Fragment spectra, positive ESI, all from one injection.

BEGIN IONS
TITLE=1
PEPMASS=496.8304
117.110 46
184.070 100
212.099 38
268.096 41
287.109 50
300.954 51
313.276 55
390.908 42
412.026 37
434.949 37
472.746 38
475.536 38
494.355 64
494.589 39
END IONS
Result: Unassigned. It comes off at 385 s.

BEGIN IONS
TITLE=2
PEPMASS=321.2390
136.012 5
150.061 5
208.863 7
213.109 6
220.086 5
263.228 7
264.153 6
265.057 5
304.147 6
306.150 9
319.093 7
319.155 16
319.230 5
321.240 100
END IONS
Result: Ion formula probably C18H34NaO3+. A better scan would help confirm this. It comes off at 389 s.

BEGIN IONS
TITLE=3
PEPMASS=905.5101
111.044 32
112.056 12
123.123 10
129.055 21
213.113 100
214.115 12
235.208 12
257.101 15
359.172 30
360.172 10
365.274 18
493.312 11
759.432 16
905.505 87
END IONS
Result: Ion formula probably C45H77O18+. Estimated probability 0.80. It comes off at 391 s.
Chance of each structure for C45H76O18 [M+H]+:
- CC(CCC1(O)OC2CC3C4CCC5CC(OC6OC(CO)C(O)C(OC7OC(C)C(O)C(O)C7O)C6O)CCC5(C)C4CCC3(C)C2C1C)COC1OC(CO)C(O)C(O)C1O (5%)
- CC(CCC1(O)OC2CC3C4CCC5CC(OC6OC(CO)C(O)C(O)C6OC6OC(C)C(O)C(O)C6O)CCC5(C)C4CCC3(C)C2C1C)COC1OC(CO)C(O)C(O)C1O (4%)
- CC(CO)CCC1(O)OC2CC3C4CCC5CC(OC6OC(CO)C(O)C(O)C6OC6OC(CO)C(O)C(O)C6OC6OC(C)C(O)C(O)C6O)CCC5(C)C4CCC3(C)C2C1C (4%)
- CC(CCC1(O)OC2CC3C4CCC5CC(OC6OC(CO)C(O)(C7OC(C)C(O)C(O)C7O)C(O)C6O)CCC5(C)C4CCC3(C)C2C1C)COC1OC(CO)C(O)C(O)C1O (3%)
- CC(CCC1OC2CC3C4CCC5CC(OC6OC(CO)C(O)C(O)C6OC6OC(CO)C(O)C(O)C6O)CCC5(C)C4CCC3(C)C2C1C)COC1C(CO)OC(O)C(O)C1O (3%)
- not listed (81%)
Fragment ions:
- 111.044: C6H7O2+
- 129.055: C6H9O3+
- 213.113: C11H17O4+
- 257.101: C12H17O6+
- 359.172: C17H27O8+
- 905.505: C45H77O18+ precursor

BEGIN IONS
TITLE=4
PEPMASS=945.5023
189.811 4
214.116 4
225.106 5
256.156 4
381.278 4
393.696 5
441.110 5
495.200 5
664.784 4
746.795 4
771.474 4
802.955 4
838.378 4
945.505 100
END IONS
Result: Ion formula probably C45H78NaO19+. Another ion of the same compound would help confirm this. It comes off at 392 s.

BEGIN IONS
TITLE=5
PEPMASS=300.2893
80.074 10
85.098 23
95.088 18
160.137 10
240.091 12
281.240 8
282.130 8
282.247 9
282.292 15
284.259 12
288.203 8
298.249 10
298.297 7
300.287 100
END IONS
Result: Ion formula probably C18H38NO2+. It comes off at 397 s.

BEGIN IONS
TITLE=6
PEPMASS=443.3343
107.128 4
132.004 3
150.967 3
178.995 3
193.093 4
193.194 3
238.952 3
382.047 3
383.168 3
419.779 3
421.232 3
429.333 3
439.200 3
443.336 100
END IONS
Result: Composition C23H48NaO6+; not identified further. Another ion of the same compound would help confirm this. It comes off at 398 s.

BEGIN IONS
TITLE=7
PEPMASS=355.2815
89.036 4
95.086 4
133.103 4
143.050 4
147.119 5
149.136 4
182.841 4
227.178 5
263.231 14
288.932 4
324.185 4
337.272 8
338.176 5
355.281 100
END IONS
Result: Mass differences fit H2O to 337.272. By mass alone: 95.086 C7H11+. It comes off at 399 s.

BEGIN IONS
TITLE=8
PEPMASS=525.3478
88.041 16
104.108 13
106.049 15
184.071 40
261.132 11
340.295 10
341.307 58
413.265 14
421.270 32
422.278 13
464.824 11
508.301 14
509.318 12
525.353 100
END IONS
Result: By mass alone: 106.049 C3H8NO3+, 104.108 C5H14NO+, 88.041 C3H6NO2+. It comes off at 399 s.

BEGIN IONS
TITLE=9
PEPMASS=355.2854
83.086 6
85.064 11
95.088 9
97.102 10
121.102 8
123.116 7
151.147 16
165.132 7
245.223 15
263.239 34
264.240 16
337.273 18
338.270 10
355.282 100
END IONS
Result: Tentatively the lipid MG 18:2 (C21H38O4, [M+H]+). It comes off at 400 s.

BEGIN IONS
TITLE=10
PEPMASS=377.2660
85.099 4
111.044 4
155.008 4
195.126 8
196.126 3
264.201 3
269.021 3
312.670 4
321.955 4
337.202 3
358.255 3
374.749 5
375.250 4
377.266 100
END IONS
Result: Ion formula probably C21H38NaO4+. A better scan would help confirm this. It comes off at 406 s.

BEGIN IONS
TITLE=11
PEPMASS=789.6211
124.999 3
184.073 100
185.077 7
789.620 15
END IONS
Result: Probably PC 36:1, C44H86NO8P, as [M+H]+. The selected precursor is its M+1 isotope peak. Estimated probability 0.87. It comes off at 406 s.

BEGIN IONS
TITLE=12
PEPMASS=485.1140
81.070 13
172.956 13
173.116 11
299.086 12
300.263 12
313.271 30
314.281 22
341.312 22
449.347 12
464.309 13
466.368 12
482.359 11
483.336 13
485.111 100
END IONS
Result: Ion formula probably C23H21F3N2NaO3S+. Another ion of the same compound would help confirm this. Some main peaks are unassigned, so the spectrum may be mixed. It comes off at 411 s.

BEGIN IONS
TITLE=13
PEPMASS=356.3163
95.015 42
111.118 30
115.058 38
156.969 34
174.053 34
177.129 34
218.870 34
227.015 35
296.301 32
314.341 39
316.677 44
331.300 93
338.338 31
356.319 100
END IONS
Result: Ion formula probably C21H42NO3+. A better scan would help confirm this. It comes off at 413 s.

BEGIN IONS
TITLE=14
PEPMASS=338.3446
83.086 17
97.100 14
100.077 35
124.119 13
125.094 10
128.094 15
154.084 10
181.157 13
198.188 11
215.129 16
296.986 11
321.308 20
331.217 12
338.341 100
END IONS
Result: Ion formula probably C22H44NO+. A better scan would help confirm this. It comes off at 419 s.

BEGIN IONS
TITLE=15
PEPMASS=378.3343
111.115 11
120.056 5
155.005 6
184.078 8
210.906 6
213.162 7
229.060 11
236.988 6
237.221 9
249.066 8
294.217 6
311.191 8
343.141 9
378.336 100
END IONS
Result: Composition C22H45NNaO2+; not identified further. Another ion of the same compound would help confirm this. It comes off at 421 s.

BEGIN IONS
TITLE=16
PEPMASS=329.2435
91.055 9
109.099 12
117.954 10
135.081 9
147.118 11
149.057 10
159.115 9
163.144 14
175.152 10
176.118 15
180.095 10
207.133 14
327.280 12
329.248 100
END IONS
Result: Ion formula probably C20H34NaO2+. A better scan would help confirm this. It comes off at 422 s.

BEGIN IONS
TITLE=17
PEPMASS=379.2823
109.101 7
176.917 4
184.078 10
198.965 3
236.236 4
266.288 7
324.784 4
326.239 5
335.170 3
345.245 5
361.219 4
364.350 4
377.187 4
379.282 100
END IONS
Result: Ion formula probably C23H39O4+. A better scan would help confirm this. It comes off at 425 s.

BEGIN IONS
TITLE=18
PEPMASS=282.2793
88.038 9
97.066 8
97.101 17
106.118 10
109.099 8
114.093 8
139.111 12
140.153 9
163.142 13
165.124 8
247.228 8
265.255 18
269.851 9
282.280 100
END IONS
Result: Ion C18H36NO+, likely [M+H]+ of C18H35NO; structure open. It comes off at 427 s.

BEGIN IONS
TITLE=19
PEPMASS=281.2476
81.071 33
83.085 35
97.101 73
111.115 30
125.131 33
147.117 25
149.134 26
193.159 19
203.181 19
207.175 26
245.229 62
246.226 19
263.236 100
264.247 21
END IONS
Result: Tentatively the lipid FA 18:2 (C18H32O2, [M+H]+). Estimated probability 0.53. It comes off at 431 s.
Fragment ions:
- 81.071: C6H9+
- 83.085: C6H11+
- 97.101: C7H13+
- 125.131: C9H17+
- 147.117: C11H15+
- 149.134: C11H17+
- 193.159: C13H21O+ loss of C5H12O
- 207.175: C14H23O+ loss of C4H10O
- 263.236: C18H31O+ loss of H2O

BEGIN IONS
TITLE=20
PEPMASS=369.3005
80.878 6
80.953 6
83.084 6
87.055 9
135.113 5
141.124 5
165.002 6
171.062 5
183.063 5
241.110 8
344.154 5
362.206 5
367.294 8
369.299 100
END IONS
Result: Ion formula probably C22H41O4+. A better scan would help confirm this. It comes off at 433 s.

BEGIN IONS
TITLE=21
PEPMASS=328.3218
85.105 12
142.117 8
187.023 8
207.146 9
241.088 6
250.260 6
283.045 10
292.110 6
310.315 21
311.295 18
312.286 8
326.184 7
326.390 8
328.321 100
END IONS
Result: Composition C20H42NO2+; not identified further. It comes off at 438 s.

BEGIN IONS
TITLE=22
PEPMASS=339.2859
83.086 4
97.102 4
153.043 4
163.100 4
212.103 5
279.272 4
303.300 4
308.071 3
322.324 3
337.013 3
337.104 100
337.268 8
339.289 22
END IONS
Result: Ion formula probably C19H40NaO3+. Another ion of the same compound would help confirm this. Some main peaks are unassigned, so the spectrum may be mixed. It comes off at 445 s.

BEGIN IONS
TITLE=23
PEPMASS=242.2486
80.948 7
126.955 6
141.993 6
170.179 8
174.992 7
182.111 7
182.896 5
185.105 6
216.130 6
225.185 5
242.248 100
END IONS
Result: Ion formula probably C15H32NO+. A better scan would help confirm this. It comes off at 445 s.

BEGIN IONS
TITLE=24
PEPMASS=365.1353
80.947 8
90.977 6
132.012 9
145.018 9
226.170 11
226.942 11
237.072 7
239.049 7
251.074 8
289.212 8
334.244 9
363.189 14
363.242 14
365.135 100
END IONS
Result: Ion formula probably C20H22NaO5+. Another ion of the same compound would help confirm this. It comes off at 448 s.

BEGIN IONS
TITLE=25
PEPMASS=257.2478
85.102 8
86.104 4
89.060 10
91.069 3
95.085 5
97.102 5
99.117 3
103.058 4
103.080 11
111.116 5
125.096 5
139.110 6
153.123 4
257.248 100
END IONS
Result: Composition C16H33O2+; not identified further. It comes off at 448 s.

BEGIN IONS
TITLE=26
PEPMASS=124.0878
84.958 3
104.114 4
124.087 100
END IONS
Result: Ion formula probably C6H10N3+. A better scan would help confirm this. It comes off at 465 s.

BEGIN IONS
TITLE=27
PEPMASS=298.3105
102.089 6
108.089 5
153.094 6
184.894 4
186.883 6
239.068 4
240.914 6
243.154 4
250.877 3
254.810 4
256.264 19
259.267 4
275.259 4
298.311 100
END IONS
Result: Ion formula probably C19H40NO+. It comes off at 469 s.

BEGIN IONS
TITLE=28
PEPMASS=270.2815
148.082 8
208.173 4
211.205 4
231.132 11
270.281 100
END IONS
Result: Ion formula probably C17H36NO+. A better scan would help confirm this. It comes off at 473 s.

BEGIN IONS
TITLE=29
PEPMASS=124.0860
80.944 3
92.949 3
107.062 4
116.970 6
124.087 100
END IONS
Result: Ion formula probably C6H10N3+. A better scan would help confirm this. It comes off at 480 s.

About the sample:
Source: Homo sapiens
Acquired on: impact
Clinical group: healthy
Method: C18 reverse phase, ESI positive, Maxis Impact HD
Extract: ethanol-water (9:1)
Time: day 24
Material: feces
Project: Malawi Legume Study
MassIVE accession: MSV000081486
